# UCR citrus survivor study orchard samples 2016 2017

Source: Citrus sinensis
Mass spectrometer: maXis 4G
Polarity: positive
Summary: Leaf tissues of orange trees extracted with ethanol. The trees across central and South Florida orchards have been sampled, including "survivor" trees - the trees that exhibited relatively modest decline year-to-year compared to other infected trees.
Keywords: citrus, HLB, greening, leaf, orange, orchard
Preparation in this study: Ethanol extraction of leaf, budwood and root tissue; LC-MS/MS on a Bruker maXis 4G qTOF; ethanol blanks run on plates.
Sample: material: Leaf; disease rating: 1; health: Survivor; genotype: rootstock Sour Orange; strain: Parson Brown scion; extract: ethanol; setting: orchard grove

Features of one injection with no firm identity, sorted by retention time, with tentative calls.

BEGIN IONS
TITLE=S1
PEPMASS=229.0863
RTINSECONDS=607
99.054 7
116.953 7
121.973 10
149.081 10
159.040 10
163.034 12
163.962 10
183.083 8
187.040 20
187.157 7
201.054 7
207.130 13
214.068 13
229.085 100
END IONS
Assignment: Composition C14H13O3+; not identified further.

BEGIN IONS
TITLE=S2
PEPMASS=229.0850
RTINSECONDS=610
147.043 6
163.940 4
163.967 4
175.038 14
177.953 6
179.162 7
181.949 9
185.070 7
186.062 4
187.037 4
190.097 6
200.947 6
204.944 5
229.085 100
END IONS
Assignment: Composition C14H13O3+; not identified further. A better scan would help confirm this.

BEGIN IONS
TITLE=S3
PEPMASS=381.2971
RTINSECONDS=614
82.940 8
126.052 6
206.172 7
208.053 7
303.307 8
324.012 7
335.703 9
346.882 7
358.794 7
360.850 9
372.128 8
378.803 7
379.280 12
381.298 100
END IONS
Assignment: Ion formula probably C23H41O4+. A better scan would help confirm this.

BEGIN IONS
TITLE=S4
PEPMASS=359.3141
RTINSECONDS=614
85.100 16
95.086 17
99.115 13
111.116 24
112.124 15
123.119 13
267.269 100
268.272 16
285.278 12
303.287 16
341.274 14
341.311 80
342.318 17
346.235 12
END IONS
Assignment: Composition C21H43O4+; not identified further. Much of the strong signal is not assigned to this ion.

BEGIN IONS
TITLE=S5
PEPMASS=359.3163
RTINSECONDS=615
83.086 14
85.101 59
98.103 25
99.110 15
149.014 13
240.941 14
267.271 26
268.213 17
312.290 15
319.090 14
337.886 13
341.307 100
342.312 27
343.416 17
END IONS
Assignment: C21H43O4+; most likely C21H42O4 as [M+H]+. No structure assigned.

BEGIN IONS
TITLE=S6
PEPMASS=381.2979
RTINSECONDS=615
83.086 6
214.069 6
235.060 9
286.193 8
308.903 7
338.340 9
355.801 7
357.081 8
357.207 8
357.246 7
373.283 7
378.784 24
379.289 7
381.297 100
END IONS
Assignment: Ion formula probably C23H41O4+. A better scan would help confirm this.

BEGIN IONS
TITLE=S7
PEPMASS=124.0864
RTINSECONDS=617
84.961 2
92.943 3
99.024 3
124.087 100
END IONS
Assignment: Ion formula probably C6H10N3+.

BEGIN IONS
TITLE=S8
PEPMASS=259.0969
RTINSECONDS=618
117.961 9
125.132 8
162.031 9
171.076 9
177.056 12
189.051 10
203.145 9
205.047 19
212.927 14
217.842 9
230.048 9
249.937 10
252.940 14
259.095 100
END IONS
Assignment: Ion formula probably C15H15O4+.

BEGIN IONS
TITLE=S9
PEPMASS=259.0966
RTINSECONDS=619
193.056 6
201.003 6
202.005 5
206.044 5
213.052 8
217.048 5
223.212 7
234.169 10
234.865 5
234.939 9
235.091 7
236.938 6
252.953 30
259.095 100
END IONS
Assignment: Composition C15H15O4+; not identified further. A better scan would help confirm this.

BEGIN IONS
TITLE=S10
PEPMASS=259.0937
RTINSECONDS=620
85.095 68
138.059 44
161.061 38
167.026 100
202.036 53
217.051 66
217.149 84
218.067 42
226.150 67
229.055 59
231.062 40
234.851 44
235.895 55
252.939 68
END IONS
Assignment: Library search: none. Formula: undetermined. Precursor loses C2H4 to 231.062.

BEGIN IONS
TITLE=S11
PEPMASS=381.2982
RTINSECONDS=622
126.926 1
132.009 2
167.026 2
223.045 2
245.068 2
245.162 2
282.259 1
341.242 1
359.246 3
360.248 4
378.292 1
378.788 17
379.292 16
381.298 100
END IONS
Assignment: Ion formula probably C21H42NaO4+. This ion alone may not settle the call.

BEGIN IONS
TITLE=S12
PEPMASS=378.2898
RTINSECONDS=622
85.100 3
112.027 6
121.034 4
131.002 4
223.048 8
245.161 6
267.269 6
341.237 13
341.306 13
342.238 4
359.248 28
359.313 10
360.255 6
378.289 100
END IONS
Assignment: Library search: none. Formula: undetermined. By mass alone: 85.100 C6H13+.

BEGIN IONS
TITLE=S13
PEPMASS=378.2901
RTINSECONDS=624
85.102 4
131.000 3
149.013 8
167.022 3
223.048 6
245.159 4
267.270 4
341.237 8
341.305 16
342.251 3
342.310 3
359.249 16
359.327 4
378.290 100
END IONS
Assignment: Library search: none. Formula: undetermined. By mass alone: 85.102 C6H13+.

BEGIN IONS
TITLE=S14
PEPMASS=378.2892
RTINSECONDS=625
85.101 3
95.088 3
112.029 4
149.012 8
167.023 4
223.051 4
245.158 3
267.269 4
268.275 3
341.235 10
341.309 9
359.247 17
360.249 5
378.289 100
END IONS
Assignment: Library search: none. Formula: undetermined. By mass alone: 85.101 C6H13+.

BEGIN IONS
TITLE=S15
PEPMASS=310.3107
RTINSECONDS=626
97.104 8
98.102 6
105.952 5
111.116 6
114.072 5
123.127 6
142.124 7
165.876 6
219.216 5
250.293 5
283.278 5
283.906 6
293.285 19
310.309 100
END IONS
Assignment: Ion formula probably C20H40NO+.
